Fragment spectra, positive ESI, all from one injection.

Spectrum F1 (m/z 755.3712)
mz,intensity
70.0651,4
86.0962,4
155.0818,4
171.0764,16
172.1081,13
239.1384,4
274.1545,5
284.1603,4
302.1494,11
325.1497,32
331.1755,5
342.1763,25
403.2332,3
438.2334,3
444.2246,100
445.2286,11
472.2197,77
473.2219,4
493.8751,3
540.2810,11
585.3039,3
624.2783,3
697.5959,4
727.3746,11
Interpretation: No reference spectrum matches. No confident formula. By mass alone: 172.1081 C7H14N3O2+, 171.0764 C7H11N2O3+. Eluted at 8.2 min.

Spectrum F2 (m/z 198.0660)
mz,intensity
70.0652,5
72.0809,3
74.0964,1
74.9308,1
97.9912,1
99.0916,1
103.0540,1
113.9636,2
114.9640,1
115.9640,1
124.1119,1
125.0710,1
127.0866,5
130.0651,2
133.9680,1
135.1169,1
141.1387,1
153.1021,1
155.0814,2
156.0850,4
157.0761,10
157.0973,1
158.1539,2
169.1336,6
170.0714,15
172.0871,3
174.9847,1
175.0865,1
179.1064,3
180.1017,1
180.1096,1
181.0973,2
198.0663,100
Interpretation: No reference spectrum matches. No confident formula. Precursor loses CO to 170.0714. By mass alone: 170.0714 C10H8N3+, 130.0651 C9H8N+, 72.0809 C4H10N+, 70.0652 C4H8N+. Eluted at 8.4 min.

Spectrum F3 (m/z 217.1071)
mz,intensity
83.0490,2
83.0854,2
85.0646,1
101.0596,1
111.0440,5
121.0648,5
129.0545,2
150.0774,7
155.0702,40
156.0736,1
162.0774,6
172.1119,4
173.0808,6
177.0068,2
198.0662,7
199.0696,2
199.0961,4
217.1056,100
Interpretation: Ion C10H17O5+, likely [M+H]+ of C10H16O5; structure open. Eluted at 8.4 min.
Candidates, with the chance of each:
Lactone G (AA-DEG), O=C1CCCCC(=O)OCCOCCO1 as [M+H]+: 0.30
bis(2-hydroxyethyl) hexanedioate, O=C(CCCCC(=O)OCCO)OCCO as [M+H-H2O]+: 0.20
something else: 0.50
Fragment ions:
83.0490 C5H7O+
83.0854 C6H11+
111.0440 C6H7O2+
121.0648 C8H9O+
129.0545 C6H9O3+
155.0702 C8H11O3+
173.0808 C8H13O4+
199.0961 C10H15O4+
217.1056 precursor

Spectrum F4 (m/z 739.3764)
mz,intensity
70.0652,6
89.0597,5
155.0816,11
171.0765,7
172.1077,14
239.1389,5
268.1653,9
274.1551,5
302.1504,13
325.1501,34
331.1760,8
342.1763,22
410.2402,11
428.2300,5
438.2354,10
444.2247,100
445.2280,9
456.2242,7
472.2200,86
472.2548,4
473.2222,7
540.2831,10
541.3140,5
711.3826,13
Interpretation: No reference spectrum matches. Formula candidates: C36H51N8O9+ (100% of fragment height). Precursor loses CO to 711.3826. By mass alone: 172.1077 C7H14N3O2+, 171.0765 C7H11N2O3+, 155.0816 C7H11N2O2+, 89.0597 C4H9O2+, 70.0652 C4H8N+. Eluted at 8.6 min.

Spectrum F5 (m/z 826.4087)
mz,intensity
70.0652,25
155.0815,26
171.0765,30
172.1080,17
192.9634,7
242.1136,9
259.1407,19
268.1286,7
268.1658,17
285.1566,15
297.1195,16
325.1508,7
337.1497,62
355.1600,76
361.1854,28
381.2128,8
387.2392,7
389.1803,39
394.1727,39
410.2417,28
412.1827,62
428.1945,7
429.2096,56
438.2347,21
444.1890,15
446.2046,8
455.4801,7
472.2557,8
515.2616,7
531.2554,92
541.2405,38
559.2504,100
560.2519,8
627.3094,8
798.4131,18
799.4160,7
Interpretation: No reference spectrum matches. No confident formula. Precursor loses CO to 798.4131. By mass alone: 172.1080 C7H14N3O2+, 171.0765 C7H11N2O3+, 155.0815 C7H11N2O2+, 70.0652 C4H8N+. Eluted at 8.7 min.

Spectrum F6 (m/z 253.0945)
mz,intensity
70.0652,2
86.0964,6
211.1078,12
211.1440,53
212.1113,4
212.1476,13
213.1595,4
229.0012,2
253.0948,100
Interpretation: The ion is C13H14N2NaO2+. This ion alone may not settle the call. Eluted at 8.8 min.

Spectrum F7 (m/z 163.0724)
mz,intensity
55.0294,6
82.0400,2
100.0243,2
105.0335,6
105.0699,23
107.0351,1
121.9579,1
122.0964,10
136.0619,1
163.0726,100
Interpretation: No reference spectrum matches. No confident formula. By mass alone: 82.0400 C3H4N3+, 55.0294 C2H3N2+. Eluted at 8.8 min.

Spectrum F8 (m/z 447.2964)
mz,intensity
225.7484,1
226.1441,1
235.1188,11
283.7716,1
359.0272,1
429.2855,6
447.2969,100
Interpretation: Ion formula probably C24H39N4O4+. Eluted at 8.8 min.
Fragment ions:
226.1441 C12H20NO3+
235.1188 C11H15N4O2+
429.2855 C24H37N4O3+
447.2969 precursor

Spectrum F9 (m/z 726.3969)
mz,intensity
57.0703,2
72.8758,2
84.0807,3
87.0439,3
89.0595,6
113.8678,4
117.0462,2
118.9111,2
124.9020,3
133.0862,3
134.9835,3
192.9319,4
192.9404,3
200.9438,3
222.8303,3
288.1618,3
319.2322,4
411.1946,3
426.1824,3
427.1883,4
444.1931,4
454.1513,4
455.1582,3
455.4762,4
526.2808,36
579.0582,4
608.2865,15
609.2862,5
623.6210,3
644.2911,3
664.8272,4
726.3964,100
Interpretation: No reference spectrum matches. No confident formula. By mass alone: 133.0862 C6H13O3+, 89.0595 C4H9O2+, 87.0439 C4H7O2+, 84.0807 C5H10N+, 57.0703 C4H9+. Eluted at 8.9 min.

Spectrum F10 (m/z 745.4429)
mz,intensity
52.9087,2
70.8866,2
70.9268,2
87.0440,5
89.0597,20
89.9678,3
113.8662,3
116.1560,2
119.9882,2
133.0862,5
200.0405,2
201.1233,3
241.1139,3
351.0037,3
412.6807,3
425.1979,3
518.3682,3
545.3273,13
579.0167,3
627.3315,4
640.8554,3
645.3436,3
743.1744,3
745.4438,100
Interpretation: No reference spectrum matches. No confident formula. By mass alone: 133.0862 C6H13O3+, 89.0597 C4H9O2+, 87.0440 C4H7O2+. Eluted at 8.9 min.

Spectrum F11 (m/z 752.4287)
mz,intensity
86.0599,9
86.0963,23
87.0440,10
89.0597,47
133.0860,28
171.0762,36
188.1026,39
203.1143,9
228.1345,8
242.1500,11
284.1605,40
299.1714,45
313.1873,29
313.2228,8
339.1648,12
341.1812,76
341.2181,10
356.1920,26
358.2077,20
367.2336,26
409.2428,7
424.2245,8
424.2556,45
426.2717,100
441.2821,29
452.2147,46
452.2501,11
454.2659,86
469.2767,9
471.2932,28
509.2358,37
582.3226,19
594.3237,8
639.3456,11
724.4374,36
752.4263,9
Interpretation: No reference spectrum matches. No confident formula. By mass alone: 171.0762 C7H11N2O3+, 133.0860 C6H13O3+, 89.0597 C4H9O2+, 87.0440 C4H7O2+, 86.0963 C5H12N+, 86.0599 C4H8NO+. Eluted at 9.0 min.

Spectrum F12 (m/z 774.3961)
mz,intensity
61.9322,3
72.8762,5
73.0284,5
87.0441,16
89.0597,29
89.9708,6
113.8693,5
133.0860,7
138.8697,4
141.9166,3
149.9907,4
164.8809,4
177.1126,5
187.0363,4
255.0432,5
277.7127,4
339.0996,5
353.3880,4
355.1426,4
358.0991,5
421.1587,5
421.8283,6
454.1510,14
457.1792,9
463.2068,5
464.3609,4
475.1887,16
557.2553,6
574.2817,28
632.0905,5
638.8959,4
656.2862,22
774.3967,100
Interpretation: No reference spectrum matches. No confident formula. By mass alone: 133.0860 C6H13O3+, 89.0597 C4H9O2+, 87.0441 C4H7O2+, 73.0284 C3H5O2+. Eluted at 9.0 min.

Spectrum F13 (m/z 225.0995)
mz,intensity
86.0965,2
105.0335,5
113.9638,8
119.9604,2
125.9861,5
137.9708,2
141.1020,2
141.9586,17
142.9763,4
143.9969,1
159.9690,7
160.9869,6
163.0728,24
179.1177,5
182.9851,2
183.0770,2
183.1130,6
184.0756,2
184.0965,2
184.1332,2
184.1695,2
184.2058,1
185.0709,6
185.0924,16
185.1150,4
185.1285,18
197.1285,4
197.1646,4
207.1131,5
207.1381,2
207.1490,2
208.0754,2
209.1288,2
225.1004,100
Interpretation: The ion is C12H14N2NaO+. This ion alone may not settle the call. Eluted at 9.2 min.

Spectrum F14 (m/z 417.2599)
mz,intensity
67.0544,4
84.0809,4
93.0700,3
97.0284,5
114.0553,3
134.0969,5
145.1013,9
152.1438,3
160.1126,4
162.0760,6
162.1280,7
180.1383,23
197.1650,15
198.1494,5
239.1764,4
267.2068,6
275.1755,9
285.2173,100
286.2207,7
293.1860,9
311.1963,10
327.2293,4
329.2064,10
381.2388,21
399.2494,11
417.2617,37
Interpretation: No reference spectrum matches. Formula candidates: C20H37N2O7+ (77% of fragment height). Precursor loses H2O to 399.2494, 2 H2O to 381.2388, C5H8O4 to 285.2173. By mass alone: 162.1280 C11H16N+, 162.0760 C6H12NO4+, 145.1013 C11H13+, 97.0284 C5H5O2+. Eluted at 9.2 min.

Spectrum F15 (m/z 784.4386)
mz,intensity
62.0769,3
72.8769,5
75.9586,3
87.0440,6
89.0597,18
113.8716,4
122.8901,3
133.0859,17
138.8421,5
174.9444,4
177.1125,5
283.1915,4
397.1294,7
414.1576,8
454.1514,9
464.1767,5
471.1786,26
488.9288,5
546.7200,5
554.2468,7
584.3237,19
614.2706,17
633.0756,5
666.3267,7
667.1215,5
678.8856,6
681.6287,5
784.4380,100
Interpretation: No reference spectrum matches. No confident formula. By mass alone: 133.0859 C6H13O3+, 89.0597 C4H9O2+, 87.0440 C4H7O2+. Eluted at 9.2 min.

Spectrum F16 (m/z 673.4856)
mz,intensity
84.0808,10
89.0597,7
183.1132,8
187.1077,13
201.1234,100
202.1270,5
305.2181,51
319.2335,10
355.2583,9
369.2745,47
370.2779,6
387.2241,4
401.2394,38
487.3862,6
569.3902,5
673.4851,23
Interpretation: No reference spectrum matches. No confident formula. By mass alone: 89.0597 C4H9O2+, 84.0808 C5H10N+. Eluted at 9.3 min.

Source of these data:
Species: Micromonospora chokoriensis
Instrument: Q Exactive
Study design: Micromonospora chokoriensis strains were grown on A1 agar and extracted to look for desferrioxamine and ferrioxamine siderophores.
Medium: A1 agar
Extract: Bligh and Dyer extraction, lower layer, methanol reconstituted
Method: Q Exactive
Title: Micromonospora DesFerrioxamines
